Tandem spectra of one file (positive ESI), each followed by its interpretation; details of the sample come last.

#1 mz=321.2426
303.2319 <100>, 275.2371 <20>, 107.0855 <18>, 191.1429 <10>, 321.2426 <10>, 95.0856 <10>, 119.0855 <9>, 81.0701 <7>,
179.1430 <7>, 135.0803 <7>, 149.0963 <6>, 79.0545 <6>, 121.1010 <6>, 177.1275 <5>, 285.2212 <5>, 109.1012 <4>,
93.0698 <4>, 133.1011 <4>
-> [M+H]+ of C20H32O3; a weak lead is 12,15-Epoxy-13,14-dimethyloctadeca-12,14,16-trienoic acid, CC=Cc1oc(CCCCCCCCCCC(=O)O)c(C)c1C or something close to it. Retention time: 318 s.
Candidates for C20H32O3 [M+H]+, with the chance of each: 12,15-Epoxy-13,14-dimethyloctadeca-12,14,16-trienoic acid, CC=Cc1oc(CCCCCCCCCCC(=O)O)c(C)c1C: 56% | 6-Oxocativic acid, CC1=CC(=O)C2C(C)(C)CCCC2(C)C1CCC(C)CC(=O)O: 6% | something else: 38%
Peak assignments: 321.2426 C20H33O3+ (precursor) | 303.2319 C20H31O2+ (loss of H2O) | 285.2212 C20H29O+ (loss of 2 H2O) | 275.2371 C19H31O+ (loss of CH2O2) | 191.1429 C13H19O+ | 179.1430 C12H19O+ | 177.1275 C12H17O+ | 149.0963 C10H13O+ | 135.0803 C9H11O+ | 133.1011 C10H13+ | 121.1010 C9H13+ | 119.0855 C9H11+ | 109.1012 C8H13+ | 107.0855 C8H11+ | 95.0856 C7H11+ | 93.0698 C7H9+ | 81.0701 C6H9+ | 79.0545 C6H7+

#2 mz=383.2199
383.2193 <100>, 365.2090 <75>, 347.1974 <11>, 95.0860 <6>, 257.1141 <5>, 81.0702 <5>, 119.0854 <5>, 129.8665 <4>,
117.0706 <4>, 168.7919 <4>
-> Tentatively Iloprost, CC#CCC(C)C(O)C=CC1C(O)CC2CC(=CCCCC(=O)O)CC21 (C22H32O4, [M+Na]+). Retention time: 321 s.
Candidates for C22H32O4 [M+Na]+, with the chance of each: Iloprost, CC#CCC(C)C(O)C=CC1C(O)CC2CC(=CCCCC(=O)O)CC21: 67% | O=C(O)CCCC=C1CC2CC(O)C(C#CC(O)C3CCCCC3)C2C1: 11% | CC#CCC(C)CC=C(O)C1C(O)CC2C=C(CCCCC(=O)O)CC21: 4% | O=C(O)CCCC=C1CC2C1CCC(O)C2C#CCC1(O)CCCCC1: 4% | something else: 14%
Peak assignments: 383.2193 C22H32NaO4+ (precursor) | 365.2090 C22H30NaO3+ (loss of H2O) | 257.1141 C14H18NaO3+ | 119.0854 C9H11+ | 117.0706 C9H9+ | 95.0860 C7H11+ | 81.0702 C6H9+

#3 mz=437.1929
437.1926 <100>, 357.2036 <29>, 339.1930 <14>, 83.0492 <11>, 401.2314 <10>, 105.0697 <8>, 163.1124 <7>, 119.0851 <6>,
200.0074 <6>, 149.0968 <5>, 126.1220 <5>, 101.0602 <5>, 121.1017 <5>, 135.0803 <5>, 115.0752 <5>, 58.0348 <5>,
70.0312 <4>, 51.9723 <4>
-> Best ion formula, uncertain: C24H30NaO6+. A better scan would help confirm this. Retention time: 323 s.
Candidates for C24H30O6 [M+Na]+, with the chance of each: Eplerenone, COC(=O)C1CC2=CC(=O)CCC2(C)C23OC2CC2(C)C(CCC24CCC(=O)O4)C13: 14% | COC(=O)C1CC2=CC(=O)CCC2(C)C23OC2CC2(C)C(CCC24CC(=O)CO4)C13: 3% | something else: 83%
Peak assignments: 437.1926 C24H30NaO6+ (precursor) | 339.1930 C20H28NaO3+ (loss of C4H2O3) | 200.0074 C9H5NaO4+• | 163.1124 C11H15O+ | 149.0968 C10H13O+ | 135.0803 C9H11O+ | 121.1017 C9H13+ | 119.0851 C9H11+ | 115.0752 C6H11O2+ | 105.0697 C8H9+ | 101.0602 C5H9O2+ | 83.0492 C5H7O+

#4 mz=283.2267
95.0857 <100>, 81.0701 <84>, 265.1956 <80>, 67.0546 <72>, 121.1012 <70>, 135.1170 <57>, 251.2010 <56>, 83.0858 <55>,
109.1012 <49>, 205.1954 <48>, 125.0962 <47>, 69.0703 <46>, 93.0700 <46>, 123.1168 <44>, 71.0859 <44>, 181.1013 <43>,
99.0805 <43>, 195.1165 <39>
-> Best ion formula, uncertain: C17H31O3+. Retention time: 323 s.
Peak assignments: 251.2010 C16H27O2+ (loss of CH4O) | 205.1954 C15H25+ (loss of C2H6O3) | 135.1170 C10H15+ | 125.0962 C8H13O+ | 123.1168 C9H15+ | 121.1012 C9H13+ | 109.1012 C8H13+ | 99.0805 C6H11O+ | 95.0857 C7H11+ | 93.0700 C7H9+ | 83.0858 C6H11+ | 81.0701 C6H9+ | 71.0859 C5H11+ | 69.0703 C5H9+ | 67.0546 C5H7+

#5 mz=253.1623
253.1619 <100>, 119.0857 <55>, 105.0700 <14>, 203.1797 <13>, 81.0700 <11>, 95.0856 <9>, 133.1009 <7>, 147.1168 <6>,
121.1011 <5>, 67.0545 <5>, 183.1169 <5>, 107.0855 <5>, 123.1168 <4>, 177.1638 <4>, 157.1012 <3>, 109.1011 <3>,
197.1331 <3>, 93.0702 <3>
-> Best ion formula, uncertain: C15H25OS+. Retention time: 325 s.
Peak assignments: 253.1619 C15H25OS+ (precursor) | 203.1797 C15H23+ (loss of H2OS) | 177.1638 C13H21+ (loss of C2H4OS) | 157.1012 C12H13+ (loss of C3H12OS) | 147.1168 C11H15+ | 133.1009 C10H13+ | 123.1168 C9H15+ | 121.1011 C9H13+ | 119.0857 C9H11+ | 109.1011 C8H13+ | 107.0855 C8H11+ | 105.0700 C8H9+ | 95.0856 C7H11+ | 93.0702 C7H9+ | 81.0700 C6H9+ | 67.0545 C5H7+

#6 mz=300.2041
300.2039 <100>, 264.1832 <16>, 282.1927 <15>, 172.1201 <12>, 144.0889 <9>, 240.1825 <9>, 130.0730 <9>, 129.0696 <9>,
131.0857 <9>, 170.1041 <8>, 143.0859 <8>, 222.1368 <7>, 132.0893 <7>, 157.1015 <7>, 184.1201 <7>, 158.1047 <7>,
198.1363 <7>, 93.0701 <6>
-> Composition C20H27O2+; not identified further. The selected precursor is its M+1 isotope peak. Retention time: 326 s.

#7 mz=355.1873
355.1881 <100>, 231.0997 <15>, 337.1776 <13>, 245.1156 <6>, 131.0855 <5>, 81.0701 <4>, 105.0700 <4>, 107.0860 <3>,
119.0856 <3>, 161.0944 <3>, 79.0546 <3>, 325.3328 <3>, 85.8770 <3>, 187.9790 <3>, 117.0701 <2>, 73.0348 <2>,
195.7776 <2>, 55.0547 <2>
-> Best ion formula, uncertain: C20H28NaO4+. A better scan would help confirm this. Retention time: 330 s.
Peak assignments: 355.1881 C20H28NaO4+ (precursor) | 337.1776 C20H26NaO3+ (loss of H2O) | 245.1156 C13H18NaO3+ | 231.0997 C12H16NaO3+ | 161.0944 C9H14NaO+ | 131.0855 C10H11+ | 119.0856 C9H11+ | 117.0701 C9H9+ | 107.0860 C8H11+ | 105.0700 C8H9+ | 81.0701 C6H9+ | 79.0546 C6H7+ | 55.0547 C4H7+

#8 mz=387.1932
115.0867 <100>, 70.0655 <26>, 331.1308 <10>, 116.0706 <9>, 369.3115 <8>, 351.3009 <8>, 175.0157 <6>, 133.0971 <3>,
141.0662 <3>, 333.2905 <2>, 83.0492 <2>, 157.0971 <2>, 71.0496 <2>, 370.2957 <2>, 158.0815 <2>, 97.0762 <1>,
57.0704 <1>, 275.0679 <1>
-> Precursor loses C4H8 to 331.1308. Low-mass fragments fit 116.0706 C5H10NO2+, 115.0867 C5H11N2O+, 70.0655 C4H8N+. Commonly read as 70.0655 (proline immonium), though other structures fit. Formula: undetermined. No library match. Retention time: 330 s.

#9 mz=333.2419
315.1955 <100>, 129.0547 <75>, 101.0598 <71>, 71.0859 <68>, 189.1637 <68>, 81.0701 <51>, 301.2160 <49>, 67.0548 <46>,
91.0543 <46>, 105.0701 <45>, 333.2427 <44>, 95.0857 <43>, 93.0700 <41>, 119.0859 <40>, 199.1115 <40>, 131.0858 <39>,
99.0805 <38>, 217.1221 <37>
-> Best ion formula, uncertain: C21H33O3+. Retention time: 338 s.
Peak assignments: 333.2427 C21H33O3+ (precursor) | 301.2160 C20H29O2+ (loss of CH4O) | 217.1221 C14H17O2+ | 189.1637 C14H21+ | 131.0858 C10H11+ | 129.0547 C6H9O3+ | 119.0859 C9H11+ | 105.0701 C8H9+ | 101.0598 C5H9O2+ | 99.0805 C6H11O+ | 95.0857 C7H11+ | 93.0700 C7H9+ | 91.0543 C7H7+ | 81.0701 C6H9+ | 71.0859 C5H11+ | 67.0548 C5H7+

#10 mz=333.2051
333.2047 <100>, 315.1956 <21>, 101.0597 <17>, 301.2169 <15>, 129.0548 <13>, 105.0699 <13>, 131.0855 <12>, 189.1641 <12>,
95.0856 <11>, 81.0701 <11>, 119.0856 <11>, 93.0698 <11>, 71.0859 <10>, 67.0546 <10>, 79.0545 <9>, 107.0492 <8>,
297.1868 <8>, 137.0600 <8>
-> Composition C20H29O4+; not identified further. A better scan would help confirm this. Retention time: 339 s.
Candidates, with the chance of each: CCCCCC(=O)C=CC1C=CC(=O)C1CC=CCCCC(=O)O as [M+H]+: 16% | 15-dehydro-prostaglandin I2, CCCCCC(=O)C=CC1C(O)CC2OC(=CCCCC(=O)O)CC21 as [M+H-H2O]+: 14% | something else: 70%
Peak assignments: 333.2047 C20H29O4+ (precursor) | 315.1956 C20H27O3+ (loss of H2O) | 189.1641 C14H21+ | 137.0600 C8H9O2+ | 131.0855 C10H11+ | 129.0548 C6H9O3+ | 119.0856 C9H11+ | 107.0492 C7H7O+ | 105.0699 C8H9+ | 101.0597 C5H9O2+ | 95.0856 C7H11+ | 93.0698 C7H9+ | 81.0701 C6H9+ | 79.0545 C6H7+ | 71.0859 C5H11+ | 67.0546 C5H7+

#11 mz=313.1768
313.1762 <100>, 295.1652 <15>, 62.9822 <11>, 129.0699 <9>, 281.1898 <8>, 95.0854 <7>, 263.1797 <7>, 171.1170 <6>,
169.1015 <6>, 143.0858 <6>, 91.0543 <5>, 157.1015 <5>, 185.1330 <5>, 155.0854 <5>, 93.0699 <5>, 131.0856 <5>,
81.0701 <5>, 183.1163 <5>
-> Best ion formula, uncertain: C18H26NaO3+. This ion alone may not settle the call. Retention time: 339 s.
Peak assignments: 313.1762 C18H26NaO3+ (precursor) | 185.1330 C14H17+ | 183.1163 C14H15+ | 171.1170 C13H15+ | 169.1015 C13H13+ | 157.1015 C12H13+ | 155.0854 C12H11+ | 143.0858 C11H11+ | 131.0856 C10H11+ | 129.0699 C10H9+ | 95.0854 C7H11+ | 93.0699 C7H9+ | 91.0543 C7H7+ | 81.0701 C6H9+

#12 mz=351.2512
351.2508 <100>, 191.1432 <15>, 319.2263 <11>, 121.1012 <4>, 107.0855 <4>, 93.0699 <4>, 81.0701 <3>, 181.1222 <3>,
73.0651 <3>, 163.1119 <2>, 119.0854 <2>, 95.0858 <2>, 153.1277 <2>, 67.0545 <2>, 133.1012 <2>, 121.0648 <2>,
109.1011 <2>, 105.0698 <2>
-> Low-mass fragments fit 163.1119 C11H15O+, 153.1277 C10H17O+, 133.1012 C10H13+, 121.1012 C9H13+, 121.0648 C8H9O+, 119.0854 C9H11+, 109.1011 C8H13+, 107.0855 C8H11+, 105.0698 C8H9+, 95.0858 C7H11+, 93.0699 C7H9+, 81.0701 C6H9+, 73.0651 C4H9O+, 67.0545 C5H7+. Formula: undetermined. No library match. Retention time: 353 s.

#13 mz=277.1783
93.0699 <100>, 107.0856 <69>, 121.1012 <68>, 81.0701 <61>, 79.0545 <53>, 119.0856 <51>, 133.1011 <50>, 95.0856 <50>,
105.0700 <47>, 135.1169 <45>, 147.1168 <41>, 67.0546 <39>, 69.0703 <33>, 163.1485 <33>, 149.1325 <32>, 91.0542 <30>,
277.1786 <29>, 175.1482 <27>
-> Best ion formula, uncertain: C15H26NaO3+. Retention time: 355 s.
Peak assignments: 277.1786 C15H26NaO3+ (precursor) | 175.1482 C13H19+ | 163.1485 C12H19+ | 149.1325 C11H17+ | 147.1168 C11H15+ | 135.1169 C10H15+ | 133.1011 C10H13+ | 121.1012 C9H13+ | 119.0856 C9H11+ | 107.0856 C8H11+ | 105.0700 C8H9+ | 95.0856 C7H11+ | 93.0699 C7H9+ | 91.0542 C7H7+ | 81.0701 C6H9+ | 79.0545 C6H7+ | 69.0703 C5H9+ | 67.0546 C5H7+

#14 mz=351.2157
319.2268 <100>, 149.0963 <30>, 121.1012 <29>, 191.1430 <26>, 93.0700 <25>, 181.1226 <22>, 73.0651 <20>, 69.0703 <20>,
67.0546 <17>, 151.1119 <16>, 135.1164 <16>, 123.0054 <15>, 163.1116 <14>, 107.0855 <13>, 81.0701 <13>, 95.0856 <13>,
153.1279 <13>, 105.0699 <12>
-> C20H31O5+; most likely C20H30O5 as [M+H]+. No structure assigned. Retention time: 356 s.
Peak assignments: 191.1430 C13H19O+ | 181.1226 C11H17O2+ | 163.1116 C11H15O+ | 153.1279 C10H17O+ | 151.1119 C10H15O+ | 149.0963 C10H13O+ | 135.1164 C10H15+ | 121.1012 C9H13+ | 107.0855 C8H11+ | 105.0699 C8H9+ | 95.0856 C7H11+ | 93.0700 C7H9+ | 81.0701 C6H9+ | 73.0651 C4H9O+ | 69.0703 C5H9+ | 67.0546 C5H7+

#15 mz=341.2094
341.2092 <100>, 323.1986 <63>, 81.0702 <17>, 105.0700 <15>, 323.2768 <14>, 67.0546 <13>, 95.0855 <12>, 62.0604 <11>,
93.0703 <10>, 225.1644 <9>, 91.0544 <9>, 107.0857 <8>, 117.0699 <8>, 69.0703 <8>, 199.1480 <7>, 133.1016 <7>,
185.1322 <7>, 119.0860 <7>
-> Best ion formula, uncertain: C20H30NaO3+. Retention time: 357 s.
Peak assignments: 341.2092 C20H30NaO3+ (precursor) | 323.1986 C20H28NaO2+ (loss of H2O) | 225.1644 C17H21+ | 199.1480 C15H19+ | 185.1322 C14H17+ | 133.1016 C10H13+ | 119.0860 C9H11+ | 117.0699 C9H9+ | 107.0857 C8H11+ | 105.0700 C8H9+ | 95.0855 C7H11+ | 93.0703 C7H9+ | 91.0544 C7H7+ | 81.0702 C6H9+ | 69.0703 C5H9+ | 67.0546 C5H7+

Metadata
Source given for the study: environmental samples
Acquired on: Q Exactive
This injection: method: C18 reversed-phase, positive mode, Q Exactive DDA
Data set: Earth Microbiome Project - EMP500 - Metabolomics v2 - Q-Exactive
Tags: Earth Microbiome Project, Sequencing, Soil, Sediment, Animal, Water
